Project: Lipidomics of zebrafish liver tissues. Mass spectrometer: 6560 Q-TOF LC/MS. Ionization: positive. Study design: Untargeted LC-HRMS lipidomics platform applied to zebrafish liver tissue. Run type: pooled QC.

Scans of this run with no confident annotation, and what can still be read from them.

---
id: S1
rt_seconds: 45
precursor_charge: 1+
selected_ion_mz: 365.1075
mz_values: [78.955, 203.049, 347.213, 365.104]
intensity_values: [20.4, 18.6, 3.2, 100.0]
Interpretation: Tentative composition C12H22NaO11+.

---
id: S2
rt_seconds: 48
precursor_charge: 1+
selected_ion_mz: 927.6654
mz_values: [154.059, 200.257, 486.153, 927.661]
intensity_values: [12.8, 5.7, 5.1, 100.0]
label: ["C4H9N3NaO2+", null, null, "precursor"]
Interpretation: Tentative composition C48H88N8NaO8+. This ion alone may not settle the call. Estimated probability 0.53.

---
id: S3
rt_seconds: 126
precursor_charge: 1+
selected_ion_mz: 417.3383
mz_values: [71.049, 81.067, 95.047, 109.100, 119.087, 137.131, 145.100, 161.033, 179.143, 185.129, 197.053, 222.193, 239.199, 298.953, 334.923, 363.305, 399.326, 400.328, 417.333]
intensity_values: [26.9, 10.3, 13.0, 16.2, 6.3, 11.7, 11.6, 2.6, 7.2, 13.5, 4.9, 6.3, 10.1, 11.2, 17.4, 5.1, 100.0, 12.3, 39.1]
label: ["C4H7O+", null, null, "C8H13+", null, null, "C11H13+", null, "C12H19O+", null, null, null, "C15H27O2+", null, null, null, "C27H43O2+ (H2O lost)", null, "precursor"]
Interpretation: Tentative composition C27H45O3+. Estimated probability 0.87.

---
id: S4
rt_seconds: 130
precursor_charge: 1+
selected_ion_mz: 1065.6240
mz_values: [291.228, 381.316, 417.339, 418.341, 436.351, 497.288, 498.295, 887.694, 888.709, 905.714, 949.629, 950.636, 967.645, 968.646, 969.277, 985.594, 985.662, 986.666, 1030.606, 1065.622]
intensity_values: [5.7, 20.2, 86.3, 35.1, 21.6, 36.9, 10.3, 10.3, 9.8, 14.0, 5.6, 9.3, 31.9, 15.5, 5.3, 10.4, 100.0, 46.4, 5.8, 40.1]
label: [null, "C24H45OS+", "C24H49O3S+", null, null, null, null, null, null, null, "C50H93O14S+", null, null, null, null, "C49H93O15S2+ (C5H4O lost)", "C54H97O13S+ (SO3 lost)", null, null, "precursor"]
Interpretation: Tentative composition C54H97O16S2+. This scan alone may not settle the call. Estimated probability 0.78.

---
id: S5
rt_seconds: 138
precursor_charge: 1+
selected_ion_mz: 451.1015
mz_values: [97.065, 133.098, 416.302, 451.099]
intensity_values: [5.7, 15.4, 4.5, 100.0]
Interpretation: Tentative composition C22H20NaO9+. This ion alone may not settle the call.

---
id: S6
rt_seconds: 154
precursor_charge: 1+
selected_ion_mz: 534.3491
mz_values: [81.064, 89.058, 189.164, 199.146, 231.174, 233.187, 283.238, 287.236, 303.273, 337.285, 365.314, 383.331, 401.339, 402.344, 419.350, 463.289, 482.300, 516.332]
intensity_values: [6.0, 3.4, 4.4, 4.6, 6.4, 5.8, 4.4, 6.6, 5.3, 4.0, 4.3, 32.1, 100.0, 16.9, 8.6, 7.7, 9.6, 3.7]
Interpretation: Tentative composition C27H52NO7S+. Some main peaks are unassigned, so the spectrum may be mixed.

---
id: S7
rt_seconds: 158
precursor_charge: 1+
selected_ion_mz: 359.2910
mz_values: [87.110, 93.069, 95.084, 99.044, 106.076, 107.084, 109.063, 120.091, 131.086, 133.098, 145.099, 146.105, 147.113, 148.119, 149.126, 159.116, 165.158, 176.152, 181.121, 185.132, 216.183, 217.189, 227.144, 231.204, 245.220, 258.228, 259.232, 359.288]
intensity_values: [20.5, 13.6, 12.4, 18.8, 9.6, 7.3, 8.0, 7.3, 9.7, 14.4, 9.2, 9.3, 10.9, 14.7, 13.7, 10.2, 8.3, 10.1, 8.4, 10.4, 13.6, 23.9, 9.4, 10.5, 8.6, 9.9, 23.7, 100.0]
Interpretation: By mass alone: 147.113 C6H15N2O2+, 131.086 C10H11+, 99.044 C5H7O2+.

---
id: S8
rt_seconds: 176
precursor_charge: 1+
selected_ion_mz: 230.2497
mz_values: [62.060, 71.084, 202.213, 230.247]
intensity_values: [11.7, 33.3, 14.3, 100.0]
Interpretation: Ion C14H32NO+, likely [M+H]+ of C14H31NO; structure open.

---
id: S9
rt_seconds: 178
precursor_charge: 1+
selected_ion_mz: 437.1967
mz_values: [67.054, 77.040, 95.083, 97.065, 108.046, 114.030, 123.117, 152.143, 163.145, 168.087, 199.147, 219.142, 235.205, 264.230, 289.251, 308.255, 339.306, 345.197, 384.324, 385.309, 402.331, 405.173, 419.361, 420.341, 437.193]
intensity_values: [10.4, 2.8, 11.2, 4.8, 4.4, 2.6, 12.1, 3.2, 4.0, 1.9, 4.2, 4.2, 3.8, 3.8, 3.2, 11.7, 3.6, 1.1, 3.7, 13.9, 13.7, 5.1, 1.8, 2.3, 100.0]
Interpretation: Tentative composition C24H30NaO6+. This scan alone may not settle the call.

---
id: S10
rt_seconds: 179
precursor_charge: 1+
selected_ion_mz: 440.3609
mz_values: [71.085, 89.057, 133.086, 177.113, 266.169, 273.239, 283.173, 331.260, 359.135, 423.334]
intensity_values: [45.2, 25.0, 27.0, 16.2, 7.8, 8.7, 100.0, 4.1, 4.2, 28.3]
label: ["C5H11+", null, "C6H13O3+", "C11H15NO+•", null, null, "C12H27O7+", null, null, null]
Interpretation: Ion C22H50NO7+, likely [M+NH4]+ of C22H46O7; structure open. Class: Organooxygen compounds. This scan alone may not settle the call. Estimated probability 0.90.
Structure candidates for C22H46O7 [M+NH4]+, most likely first: CCCCCCCCCCOCCOCCOCCOCCOCCOCCO (44%); something else (56%)

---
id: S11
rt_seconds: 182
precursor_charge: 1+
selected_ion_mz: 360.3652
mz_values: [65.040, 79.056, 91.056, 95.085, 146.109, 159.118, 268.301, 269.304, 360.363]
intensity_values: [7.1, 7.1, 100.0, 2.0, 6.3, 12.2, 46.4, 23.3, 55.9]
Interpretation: Composition C25H46N+; not identified further. This scan alone may not settle the call.

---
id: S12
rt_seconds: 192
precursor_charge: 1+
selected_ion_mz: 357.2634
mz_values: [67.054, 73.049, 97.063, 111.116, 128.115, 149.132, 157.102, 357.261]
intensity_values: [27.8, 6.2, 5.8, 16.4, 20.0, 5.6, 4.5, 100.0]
label: ["C5H7+", null, "C4H10NaO+", "C8H15+", null, "C11H17+", null, "precursor"]
Interpretation: Tentatively 2-[2-[2-(2-decoxyethoxy)ethoxy]ethoxy]ethanol, CCCCCCCCCCOCCOCCOCCOCCO or a related isomer (C18H38O5, [M+Na]+). Class: Organooxygen compounds. This ion alone may not settle the call. Estimated probability 0.64.

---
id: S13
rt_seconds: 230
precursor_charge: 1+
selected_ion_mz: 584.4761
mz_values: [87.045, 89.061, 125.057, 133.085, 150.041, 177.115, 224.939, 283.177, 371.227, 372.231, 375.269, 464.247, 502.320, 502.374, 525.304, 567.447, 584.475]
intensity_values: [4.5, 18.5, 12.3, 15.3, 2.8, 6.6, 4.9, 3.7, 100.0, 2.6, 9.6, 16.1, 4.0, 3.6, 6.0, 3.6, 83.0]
label: [null, null, null, "C6H13O3+", null, null, null, null, "C16H35O9+", null, null, null, null, null, null, null, "precursor"]
Interpretation: Tentative composition C30H66NO9+. This scan alone may not settle the call. Estimated probability 0.70.
Structure candidates for C30H62O9 [M+NH4]+, most likely first: CCCCCCCCCCCCCCOCCOCCOCCOCCOCCOCCOCCOCCO (26%); something else (74%)

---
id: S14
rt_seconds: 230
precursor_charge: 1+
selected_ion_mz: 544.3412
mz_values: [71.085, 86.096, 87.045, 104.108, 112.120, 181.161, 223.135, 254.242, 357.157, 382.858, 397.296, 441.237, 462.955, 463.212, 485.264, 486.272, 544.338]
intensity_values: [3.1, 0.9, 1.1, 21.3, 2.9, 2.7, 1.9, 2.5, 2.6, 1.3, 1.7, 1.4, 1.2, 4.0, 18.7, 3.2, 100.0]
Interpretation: Composition C26H52NNaO7P+; not identified further. This scan alone may not settle the call.

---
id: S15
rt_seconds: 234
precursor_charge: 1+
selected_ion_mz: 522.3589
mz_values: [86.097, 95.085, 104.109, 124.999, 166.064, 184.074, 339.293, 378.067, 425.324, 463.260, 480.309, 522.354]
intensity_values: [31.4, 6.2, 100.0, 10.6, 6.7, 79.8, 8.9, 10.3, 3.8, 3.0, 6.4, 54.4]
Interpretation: Composition C26H53NO7P+; not identified further. This scan alone may not settle the call.
